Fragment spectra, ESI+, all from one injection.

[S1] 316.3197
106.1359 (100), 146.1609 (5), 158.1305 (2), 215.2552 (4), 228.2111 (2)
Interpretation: Tentative composition C19H42NO2+. This scan alone may not settle the call. Much of the strong signal is not assigned to this ion. Eluted at 11.3 min.

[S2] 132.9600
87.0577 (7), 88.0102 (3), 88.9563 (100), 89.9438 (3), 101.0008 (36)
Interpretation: Likely inorganic or metal-containing ion. This scan alone may not settle the call. (p = 0.78). Eluted at 11.3 min.

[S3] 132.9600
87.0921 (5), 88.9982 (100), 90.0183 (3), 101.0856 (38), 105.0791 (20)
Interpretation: Likely inorganic or metal-containing ion. This scan alone may not settle the call. (p = 0.78). Eluted at 11.3 min.

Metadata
Sample origin: Homo sapiens
Acquired on: LTQ Orbitrap Velos (Thermo Scientific)
Preparation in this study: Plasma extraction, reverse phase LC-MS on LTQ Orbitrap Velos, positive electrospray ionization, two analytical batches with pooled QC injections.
Material: maternal plasma
Data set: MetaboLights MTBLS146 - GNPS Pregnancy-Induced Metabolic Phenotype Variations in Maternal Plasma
Keywords: Homo sapiens
